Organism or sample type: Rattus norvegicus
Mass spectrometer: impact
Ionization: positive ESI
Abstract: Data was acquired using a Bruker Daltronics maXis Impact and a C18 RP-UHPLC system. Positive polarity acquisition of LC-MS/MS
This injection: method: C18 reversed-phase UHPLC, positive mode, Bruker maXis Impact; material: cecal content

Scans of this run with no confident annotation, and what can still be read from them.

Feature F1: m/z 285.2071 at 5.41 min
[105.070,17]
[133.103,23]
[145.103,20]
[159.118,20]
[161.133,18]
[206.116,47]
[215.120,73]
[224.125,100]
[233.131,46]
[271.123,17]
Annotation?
Formula: undetermined. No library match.

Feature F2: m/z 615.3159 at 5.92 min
[146.058,7]
[202.084,44] [C10H13NNaO2+]
[203.089,7]
[281.164,4]
[313.153,100]
[314.156,17]
[325.152,50]
[326.157,8]
[490.233,10]
[615.316,53] [C33H44N4NaO6+ precursor]
What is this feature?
Likely Urobilinogen, CCC1=C(C)C(Cc2[nH]c(Cc3[nH]c(CC4NC(=O)C(C)=C4CC)c(C)c3CCC(=O)O)c(CCC(=O)O)c2C)NC1=O (C33H44N4O6, [M+Na]+).
Structure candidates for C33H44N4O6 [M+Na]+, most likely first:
- Urobilinogen, CCC1=C(C)C(Cc2[nH]c(Cc3[nH]c(CC4NC(=O)C(C)=C4CC)c(C)c3CCC(=O)O)c(CCC(=O)O)c2C)NC1=O: 0.72
- CCC1=C(C)C(Cc2[nH]c(Cc3[nH]c(CC4NC(=O)C(CC)=C4C)c(C)c3CCC(=O)O)c(CCC(=O)O)c2C)NC1=O: 0.08
- something else: 0.20

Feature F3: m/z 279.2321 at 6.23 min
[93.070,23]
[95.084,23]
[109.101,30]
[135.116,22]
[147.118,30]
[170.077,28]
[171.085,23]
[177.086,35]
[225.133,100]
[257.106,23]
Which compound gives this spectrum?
The ion is C18H31O2+. This scan alone may not settle the call. Some main peaks are unassigned, so the spectrum may be mixed.

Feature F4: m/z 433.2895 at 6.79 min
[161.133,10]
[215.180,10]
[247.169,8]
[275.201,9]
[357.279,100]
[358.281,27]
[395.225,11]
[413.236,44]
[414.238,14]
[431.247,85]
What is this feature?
Tentative composition C24H42NaO5+. This ion alone may not settle the call. Some main peaks are unassigned, so the spectrum may be mixed.

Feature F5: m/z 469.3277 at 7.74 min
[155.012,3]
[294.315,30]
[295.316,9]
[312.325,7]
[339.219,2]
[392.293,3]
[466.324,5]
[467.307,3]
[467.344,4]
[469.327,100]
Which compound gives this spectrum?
Tentative formulas, best first: C25H45N2O6+ 0.08. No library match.

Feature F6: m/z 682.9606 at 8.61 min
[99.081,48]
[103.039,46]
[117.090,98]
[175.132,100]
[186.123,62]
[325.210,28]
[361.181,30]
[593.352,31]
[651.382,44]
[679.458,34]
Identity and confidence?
By mass alone: 103.039 C4H7O3+. Formula: undetermined. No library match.

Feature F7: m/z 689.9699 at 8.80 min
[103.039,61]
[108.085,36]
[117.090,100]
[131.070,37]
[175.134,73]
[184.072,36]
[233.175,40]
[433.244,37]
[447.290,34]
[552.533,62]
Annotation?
By mass alone: 103.039 C4H7O3+. Formula: undetermined. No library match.

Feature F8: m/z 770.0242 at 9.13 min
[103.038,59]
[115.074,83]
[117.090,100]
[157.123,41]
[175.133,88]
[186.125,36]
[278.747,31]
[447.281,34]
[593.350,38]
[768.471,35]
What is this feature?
By mass alone: 103.038 C4H7O3+. Formula: undetermined. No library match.
